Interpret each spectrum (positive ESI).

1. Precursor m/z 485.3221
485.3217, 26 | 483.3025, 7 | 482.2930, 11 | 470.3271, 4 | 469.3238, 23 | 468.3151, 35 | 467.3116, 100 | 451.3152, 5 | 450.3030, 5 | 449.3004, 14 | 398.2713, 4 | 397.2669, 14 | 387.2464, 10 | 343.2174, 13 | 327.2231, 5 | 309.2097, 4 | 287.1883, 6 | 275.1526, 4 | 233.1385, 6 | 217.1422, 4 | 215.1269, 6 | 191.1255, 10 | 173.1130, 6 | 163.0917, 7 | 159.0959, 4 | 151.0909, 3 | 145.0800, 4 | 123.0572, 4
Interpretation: Precursor loses H2O to 467.3116, 2 H2O to 449.3004. Elutes at 4.4 min.

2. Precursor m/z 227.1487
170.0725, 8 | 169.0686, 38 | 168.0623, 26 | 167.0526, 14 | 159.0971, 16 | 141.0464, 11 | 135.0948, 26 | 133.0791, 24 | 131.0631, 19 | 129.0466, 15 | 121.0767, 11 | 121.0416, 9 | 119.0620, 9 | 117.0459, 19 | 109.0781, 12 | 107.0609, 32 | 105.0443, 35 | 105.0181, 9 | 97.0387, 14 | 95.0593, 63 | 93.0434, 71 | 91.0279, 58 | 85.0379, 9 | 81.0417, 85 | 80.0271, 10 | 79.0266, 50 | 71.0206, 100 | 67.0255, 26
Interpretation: No annotation. Elutes at 4.2 min.

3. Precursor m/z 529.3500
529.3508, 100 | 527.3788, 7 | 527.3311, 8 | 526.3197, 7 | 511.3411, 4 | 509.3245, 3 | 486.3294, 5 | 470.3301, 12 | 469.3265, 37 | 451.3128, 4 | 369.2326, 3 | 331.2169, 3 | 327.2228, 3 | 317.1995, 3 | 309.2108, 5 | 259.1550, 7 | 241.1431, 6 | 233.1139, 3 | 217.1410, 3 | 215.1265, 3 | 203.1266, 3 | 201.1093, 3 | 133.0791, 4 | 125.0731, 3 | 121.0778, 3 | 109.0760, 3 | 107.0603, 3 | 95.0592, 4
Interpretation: Tentative composition C30H50NaO6+. Elutes at 4.4 min.
Annotated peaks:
201.1093 C8H18NaO4+
215.1265 C9H20NaO4+
233.1139 C12H18NaO3+
241.1431 C13H21O4+
259.1550 C13H23O5+
469.3265 C28H46NaO4+ (loss of C2H4O2)
486.3294 C28H47NaO5+•
511.3411 C30H48NaO5+ (loss of H2O)
529.3508 C30H50NaO6+ (precursor)

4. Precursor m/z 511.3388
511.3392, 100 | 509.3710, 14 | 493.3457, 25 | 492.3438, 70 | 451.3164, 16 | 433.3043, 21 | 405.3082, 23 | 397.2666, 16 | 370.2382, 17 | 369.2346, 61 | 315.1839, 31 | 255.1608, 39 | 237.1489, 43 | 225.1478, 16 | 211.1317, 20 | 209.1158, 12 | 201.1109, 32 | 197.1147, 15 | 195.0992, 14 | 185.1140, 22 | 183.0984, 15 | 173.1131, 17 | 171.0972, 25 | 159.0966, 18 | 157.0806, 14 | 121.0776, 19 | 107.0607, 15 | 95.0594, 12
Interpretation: Precursor loses C2H4O2 to 451.3164. Low-mass fragments fit 107.0607 C6H7N2+. Elutes at 4.3 min.

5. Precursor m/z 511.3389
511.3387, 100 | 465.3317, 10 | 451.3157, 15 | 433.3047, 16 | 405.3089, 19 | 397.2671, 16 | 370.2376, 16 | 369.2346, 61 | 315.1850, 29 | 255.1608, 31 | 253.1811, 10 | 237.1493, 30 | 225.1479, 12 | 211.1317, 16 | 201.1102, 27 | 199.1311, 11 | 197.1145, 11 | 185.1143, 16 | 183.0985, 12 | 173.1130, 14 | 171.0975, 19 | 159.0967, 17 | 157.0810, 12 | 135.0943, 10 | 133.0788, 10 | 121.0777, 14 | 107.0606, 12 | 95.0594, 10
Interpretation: Precursor loses CH2O2 to 465.3317, C2H4O2 to 451.3157. Low-mass fragments fit 107.0606 C6H7N2+. Elutes at 4.2 min.

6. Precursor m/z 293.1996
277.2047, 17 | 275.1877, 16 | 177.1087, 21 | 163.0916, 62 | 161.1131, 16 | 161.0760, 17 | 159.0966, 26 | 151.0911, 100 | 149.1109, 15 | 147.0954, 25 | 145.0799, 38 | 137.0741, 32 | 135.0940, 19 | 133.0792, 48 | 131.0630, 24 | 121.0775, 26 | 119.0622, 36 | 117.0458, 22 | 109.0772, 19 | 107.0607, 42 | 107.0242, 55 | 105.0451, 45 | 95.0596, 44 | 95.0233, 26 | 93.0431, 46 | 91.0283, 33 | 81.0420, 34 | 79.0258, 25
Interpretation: Precursor loses H2O to 275.1877. Low-mass fragments fit 107.0607 C6H7N2+, 105.0451 C6H5N2+, 95.0596 C5H7N2+, 91.0283 C5H3N2+. Elutes at 4.4 min.

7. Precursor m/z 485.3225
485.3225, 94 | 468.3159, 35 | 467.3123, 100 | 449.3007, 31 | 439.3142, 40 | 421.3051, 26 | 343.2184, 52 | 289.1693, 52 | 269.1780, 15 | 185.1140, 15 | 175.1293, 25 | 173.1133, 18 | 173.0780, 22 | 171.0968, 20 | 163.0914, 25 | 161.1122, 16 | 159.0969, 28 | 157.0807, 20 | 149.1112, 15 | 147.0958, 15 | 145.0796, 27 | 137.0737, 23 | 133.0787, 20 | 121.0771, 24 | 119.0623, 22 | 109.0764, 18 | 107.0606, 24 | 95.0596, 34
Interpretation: Precursor loses H2O to 467.3123, 2 H2O to 449.3007, CH2O2 to 439.3142, CH2O2 + H2O to 421.3051. Low-mass fragments fit 109.0764 C6H9N2+, 107.0606 C6H7N2+, 95.0596 C5H7N2+. Elutes at 4.4 min.

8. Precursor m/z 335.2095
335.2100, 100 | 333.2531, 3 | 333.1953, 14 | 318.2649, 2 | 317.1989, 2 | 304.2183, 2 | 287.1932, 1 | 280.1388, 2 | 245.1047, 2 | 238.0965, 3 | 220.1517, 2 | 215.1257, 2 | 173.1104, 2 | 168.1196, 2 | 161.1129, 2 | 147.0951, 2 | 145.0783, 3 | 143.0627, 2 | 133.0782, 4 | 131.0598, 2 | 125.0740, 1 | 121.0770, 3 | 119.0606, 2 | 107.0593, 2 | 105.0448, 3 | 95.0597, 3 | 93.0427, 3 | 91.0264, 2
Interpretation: Precursor loses H2O to 317.1989. Low-mass fragments fit 131.0598 C8H7N2+, 119.0606 C7H7N2+, 105.0448 C6H5N2+, 95.0597 C5H7N2+. Elutes at 4.4 min.

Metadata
Species named by the depositors: Several mushrooms species
Instrument: impact HD
Setting: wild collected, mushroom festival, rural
Extract: methanol
Material: mushroom fruiting body tissue
Title: Mount Pisgah Mushrooms 2019 Samples
MassIVE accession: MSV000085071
